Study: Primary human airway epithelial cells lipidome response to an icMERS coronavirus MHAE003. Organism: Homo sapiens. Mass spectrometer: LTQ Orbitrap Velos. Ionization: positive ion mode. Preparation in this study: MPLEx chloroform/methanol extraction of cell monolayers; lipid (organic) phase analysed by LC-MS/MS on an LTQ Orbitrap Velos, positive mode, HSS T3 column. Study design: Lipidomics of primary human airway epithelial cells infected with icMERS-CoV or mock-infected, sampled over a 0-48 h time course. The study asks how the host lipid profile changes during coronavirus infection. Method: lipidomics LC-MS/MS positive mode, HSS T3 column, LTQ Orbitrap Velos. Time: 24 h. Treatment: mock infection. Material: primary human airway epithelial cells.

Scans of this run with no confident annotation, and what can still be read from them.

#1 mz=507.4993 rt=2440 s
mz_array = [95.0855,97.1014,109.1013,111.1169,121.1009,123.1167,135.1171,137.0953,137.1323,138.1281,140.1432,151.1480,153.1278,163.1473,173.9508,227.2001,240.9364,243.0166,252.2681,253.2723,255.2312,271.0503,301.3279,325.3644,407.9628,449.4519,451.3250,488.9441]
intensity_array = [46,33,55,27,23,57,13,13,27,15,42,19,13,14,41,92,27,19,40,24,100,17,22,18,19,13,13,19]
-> Small ions: 153.1278 C10H17O+, 151.1480 C11H19+, 140.1432 C9H18N+, 138.1281 C9H16N+, 137.1323 C10H17+, 135.1171 C10H15+, 123.1167 C9H15+, 121.1009 C9H13+, 111.1169 C8H15+, 109.1013 C8H13+, 97.1014 C7H13+, 95.0855 C7H11+. Ranked ion formulas (unconfirmed): C31H63N4O+ (67% of fragment height).

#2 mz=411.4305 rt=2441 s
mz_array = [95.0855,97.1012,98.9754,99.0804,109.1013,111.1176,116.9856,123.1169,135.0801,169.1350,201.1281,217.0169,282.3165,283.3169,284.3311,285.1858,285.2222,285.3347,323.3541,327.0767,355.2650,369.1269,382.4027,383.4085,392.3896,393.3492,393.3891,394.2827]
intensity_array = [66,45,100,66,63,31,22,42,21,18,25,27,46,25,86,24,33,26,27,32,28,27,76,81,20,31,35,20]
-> Small ions: 123.1169 C9H15+, 111.1176 C8H15+, 109.1013 C8H13+, 97.1012 C7H13+, 95.0855 C7H11+.

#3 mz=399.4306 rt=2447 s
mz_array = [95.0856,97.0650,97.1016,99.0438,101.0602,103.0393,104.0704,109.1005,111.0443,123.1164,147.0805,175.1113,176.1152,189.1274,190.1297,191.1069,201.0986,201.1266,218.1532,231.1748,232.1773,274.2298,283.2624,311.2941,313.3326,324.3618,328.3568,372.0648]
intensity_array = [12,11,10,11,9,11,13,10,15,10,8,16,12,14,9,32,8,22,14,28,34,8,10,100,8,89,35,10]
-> Small ions: 123.1164 C9H15+, 109.1005 C8H13+, 104.0704 C4H10NO2+, 103.0393 C4H7O3+, 101.0602 C5H9O2+, 97.1016 C7H13+, 95.0856 C7H11+.

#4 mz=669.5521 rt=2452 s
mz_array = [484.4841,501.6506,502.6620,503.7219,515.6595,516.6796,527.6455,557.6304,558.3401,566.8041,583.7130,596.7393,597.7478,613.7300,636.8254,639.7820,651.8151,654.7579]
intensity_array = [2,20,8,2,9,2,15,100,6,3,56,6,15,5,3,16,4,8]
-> Likely inorganic or metal-containing ion. This scan alone may not settle the call. (p = 0.76)

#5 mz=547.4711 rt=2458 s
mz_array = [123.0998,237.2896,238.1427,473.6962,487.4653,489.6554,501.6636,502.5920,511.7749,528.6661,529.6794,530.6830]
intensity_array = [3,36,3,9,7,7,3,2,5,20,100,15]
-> Ion formula C35H63O4+; adduct and structure open. This scan alone may not settle the call. Much of the strong signal is not assigned to this ion.

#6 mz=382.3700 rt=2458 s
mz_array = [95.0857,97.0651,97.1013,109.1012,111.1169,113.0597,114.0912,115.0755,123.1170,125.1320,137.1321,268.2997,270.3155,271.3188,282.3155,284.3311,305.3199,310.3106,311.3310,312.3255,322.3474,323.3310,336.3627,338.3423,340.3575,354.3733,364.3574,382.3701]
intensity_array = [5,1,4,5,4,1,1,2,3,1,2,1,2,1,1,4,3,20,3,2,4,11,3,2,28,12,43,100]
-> Best ion formula, uncertain: C24H48NO2+. This scan alone may not settle the call. (p = 0.53).
Peak assignments: 382.3701 = precursor | 364.3574 = C24H46NO+ (H2O lost) | 354.3733 = C23H48NO+ (CO lost) | 340.3575 = C22H46NO+ (C2H2O lost) | 338.3423 = C22H44NO+ (C2H4O lost) | 336.3627 = C23H46N+ (CH2O2 lost) | 323.3310 = C22H43O+ (C2H5NO lost) | 322.3474 = C22H44N+ (C2H4O2 lost) | 311.3310 = C21H43O+ (C3H5NO lost) | 310.3106 = C20H40NO+ (C4H8O lost) | 305.3199 = C22H41+ (C2H7NO2 lost) | 284.3311 = C19H42N+ (C5H6O2 lost) | 137.1321 = C10H17+ | 123.1170 = C9H15+ | 115.0755 = C6H11O2+ | 111.1169 = C8H15+ | 109.1012 = C8H13+ | 97.1013 = C7H13+ | 95.0857 = C7H11+

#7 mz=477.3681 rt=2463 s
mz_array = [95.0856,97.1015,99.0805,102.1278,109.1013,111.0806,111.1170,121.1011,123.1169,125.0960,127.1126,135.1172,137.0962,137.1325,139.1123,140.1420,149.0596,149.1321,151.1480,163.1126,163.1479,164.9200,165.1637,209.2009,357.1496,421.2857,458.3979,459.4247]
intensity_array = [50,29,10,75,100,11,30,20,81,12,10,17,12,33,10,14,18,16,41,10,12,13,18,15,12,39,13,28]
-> Small ions: 165.1637 C12H21+, 163.1479 C12H19+, 163.1126 C11H15O+, 151.1480 C11H19+, 149.1321 C11H17+, 139.1123 C9H15O+, 137.1325 C10H17+, 135.1172 C10H15+, 127.1126 C8H15O+, 123.1169 C9H15+, 121.1011 C9H13+, 111.1170 C8H15+, 109.1013 C8H13+, 102.1278 C6H16N+, 97.1015 C7H13+, 95.0856 C7H11+. Ranked ion formulas (unconfirmed): C28H49N2O4+ (79% of fragment height).

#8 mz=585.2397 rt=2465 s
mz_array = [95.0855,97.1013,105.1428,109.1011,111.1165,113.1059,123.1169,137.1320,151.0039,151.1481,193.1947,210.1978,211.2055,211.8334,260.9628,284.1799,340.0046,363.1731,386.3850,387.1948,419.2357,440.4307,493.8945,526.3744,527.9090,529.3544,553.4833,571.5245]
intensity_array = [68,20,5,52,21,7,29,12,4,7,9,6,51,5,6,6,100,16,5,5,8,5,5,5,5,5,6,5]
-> Small ions: 151.1481 C11H19+, 137.1320 C10H17+, 123.1169 C9H15+, 111.1165 C8H15+, 109.1011 C8H13+, 97.1013 C7H13+, 95.0855 C7H11+.

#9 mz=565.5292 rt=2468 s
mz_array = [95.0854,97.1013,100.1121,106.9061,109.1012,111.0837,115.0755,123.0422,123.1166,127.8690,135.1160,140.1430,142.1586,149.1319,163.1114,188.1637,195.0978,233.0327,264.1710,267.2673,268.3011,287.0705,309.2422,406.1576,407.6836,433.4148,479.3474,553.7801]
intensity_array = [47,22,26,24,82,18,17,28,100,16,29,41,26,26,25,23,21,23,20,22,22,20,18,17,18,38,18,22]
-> Ranked ion formulas (unconfirmed): C35H69N2O3+ (78% of fragment height). If right, neutral C35H68N2O3, [M+H]+. Assuming C35H69N2O3+: fragment formulas: 433.4148 C28H53N2O+, 309.2422 C19H33O3+, 268.3011 C18H38N+, 267.2673 C18H35O+, 188.1637 C10H22NO2+, 163.1114 C11H15O+, 149.1319 C11H17+, 142.1586 C9H20N+, 140.1430 C9H18N+, 135.1160 C10H15+, 123.1166 C9H15+, 115.0755 C6H11O2+, 109.1012 C8H13+, 100.1121 C6H14N+, 97.1013 C7H13+, 95.0854 C7H11+.

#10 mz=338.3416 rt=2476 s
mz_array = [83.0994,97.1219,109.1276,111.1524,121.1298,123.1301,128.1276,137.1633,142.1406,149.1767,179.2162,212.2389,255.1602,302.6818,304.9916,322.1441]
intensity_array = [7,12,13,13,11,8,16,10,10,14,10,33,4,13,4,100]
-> Ion formula C22H44NO+; adduct and structure open. This scan alone may not settle the call. Much of the strong signal is not assigned to this ion.

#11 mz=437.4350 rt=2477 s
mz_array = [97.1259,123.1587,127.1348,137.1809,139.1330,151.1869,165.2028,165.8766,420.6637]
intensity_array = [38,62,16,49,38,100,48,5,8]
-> Ion formula C29H57O2+; adduct and structure open. This scan alone may not settle the call. Much of the strong signal is not assigned to this ion.

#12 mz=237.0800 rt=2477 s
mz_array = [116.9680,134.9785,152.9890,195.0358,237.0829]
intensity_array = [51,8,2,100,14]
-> Likely calcium adduct ion: CaC8H21O3S+. (p = 0.93)

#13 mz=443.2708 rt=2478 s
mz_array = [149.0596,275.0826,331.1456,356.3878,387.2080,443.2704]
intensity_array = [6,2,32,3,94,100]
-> Best ion formula, uncertain: C27H40O3P+. Likely class: Benzene and substituted derivatives. (p = 0.67).
Peak assignments: 443.2704 = precursor | 387.2080 = C23H32O3P+ (C4H8 lost) | 331.1456 = C19H24O3P+ (C8H16 lost)

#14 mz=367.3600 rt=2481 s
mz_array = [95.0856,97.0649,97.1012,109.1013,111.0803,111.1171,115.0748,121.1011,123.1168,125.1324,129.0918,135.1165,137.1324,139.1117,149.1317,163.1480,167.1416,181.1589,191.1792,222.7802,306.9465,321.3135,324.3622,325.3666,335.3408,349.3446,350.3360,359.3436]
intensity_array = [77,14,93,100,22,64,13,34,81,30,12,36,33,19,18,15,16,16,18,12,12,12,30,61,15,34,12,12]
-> Small ions: 163.1480 C12H19+, 137.1324 C10H17+, 135.1165 C10H15+, 129.0918 C7H13O2+, 125.1324 C9H17+, 123.1168 C9H15+, 121.1011 C9H13+, 111.1171 C8H15+, 109.1013 C8H13+, 97.1012 C7H13+, 95.0856 C7H11+.

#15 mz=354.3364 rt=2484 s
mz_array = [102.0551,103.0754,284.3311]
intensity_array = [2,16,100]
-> Likely formula C22H43NO2 ([M+H]+, ion C22H44NO2+). (p = 0.73).
Peak assignments: 284.3311 = C19H42N+ (C3H2O2 lost) | 103.0754 = C5H11O2+

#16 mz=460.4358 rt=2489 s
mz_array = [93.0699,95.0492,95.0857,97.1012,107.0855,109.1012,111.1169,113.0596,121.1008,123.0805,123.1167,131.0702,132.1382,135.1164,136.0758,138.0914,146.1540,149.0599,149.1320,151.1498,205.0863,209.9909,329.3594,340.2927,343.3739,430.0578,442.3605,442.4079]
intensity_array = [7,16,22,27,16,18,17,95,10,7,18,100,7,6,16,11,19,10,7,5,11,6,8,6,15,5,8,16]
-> Small ions: 149.1320 C11H17+, 146.1540 C8H20NO+, 135.1164 C10H15+, 132.1382 C7H18NO+, 123.1167 C9H15+, 121.1008 C9H13+, 111.1169 C8H15+, 109.1012 C8H13+, 107.0855 C8H11+, 97.1012 C7H13+, 95.0857 C7H11+, 93.0699 C7H9+. Ranked ion formulas (unconfirmed): C27H58NO4+ (85% of fragment height).

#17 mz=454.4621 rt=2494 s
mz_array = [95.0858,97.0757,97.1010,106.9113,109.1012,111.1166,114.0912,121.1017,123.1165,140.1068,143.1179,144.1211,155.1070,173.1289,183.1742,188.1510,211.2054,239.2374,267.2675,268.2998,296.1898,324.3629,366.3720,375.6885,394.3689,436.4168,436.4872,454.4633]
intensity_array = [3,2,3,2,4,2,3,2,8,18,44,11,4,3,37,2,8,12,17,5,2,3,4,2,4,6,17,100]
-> Small ions: 155.1070 C9H15O2+, 123.1165 C9H15+, 111.1166 C8H15+, 109.1012 C8H13+, 97.1010 C7H13+, 95.0858 C7H11+.

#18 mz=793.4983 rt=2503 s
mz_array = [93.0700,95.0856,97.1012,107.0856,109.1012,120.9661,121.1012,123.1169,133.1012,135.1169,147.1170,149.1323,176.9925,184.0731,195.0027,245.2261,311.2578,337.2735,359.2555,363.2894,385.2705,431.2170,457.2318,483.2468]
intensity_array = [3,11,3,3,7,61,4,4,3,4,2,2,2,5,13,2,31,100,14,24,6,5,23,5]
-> Best ion formula, uncertain: C42H75NaO10P+.
Peak assignments: 483.2468 = C23H41NaO7P+ | 359.2555 = C21H36NaO3+ | 195.0027 = C3H9NaO6P+ | 109.1012 = C8H13+ | 95.0856 = C7H11+

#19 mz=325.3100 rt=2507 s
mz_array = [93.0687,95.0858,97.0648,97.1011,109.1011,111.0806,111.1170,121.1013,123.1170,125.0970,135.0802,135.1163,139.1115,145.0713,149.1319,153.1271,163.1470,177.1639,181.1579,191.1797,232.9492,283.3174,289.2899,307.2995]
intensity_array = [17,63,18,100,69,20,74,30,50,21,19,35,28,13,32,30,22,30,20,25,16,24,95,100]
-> Likely formula C21H40O2 ([M+H]+, ion C21H41O2+). Likely class: Fatty Acyls. (p = 0.92).
Peak assignments: 307.2995 = C21H39O+ (H2O lost) | 289.2899 = C21H37+ (2 H2O lost) | 181.1579 = C12H21O+ (C9H20O lost) | 177.1639 = C13H21+ (C8H20O2 lost) | 163.1470 = C12H19+ (C9H22O2 lost) | 153.1271 = C10H17O+ (C11H24O lost) | 149.1319 = C11H17+ (C10H24O2 lost) | 139.1115 = C9H15O+ (C12H26O lost) | 135.1163 = C10H15+ (C11H26O2 lost) | 125.0970 = C8H13O+ | 123.1170 = C9H15+ | 121.1013 = C9H13+ | 111.1170 = C8H15+ | 111.0806 = C7H11O+ | 109.1011 = C8H13+ | 97.1011 = C7H13+ | 97.0648 = C6H9O+ | 95.0858 = C7H11+
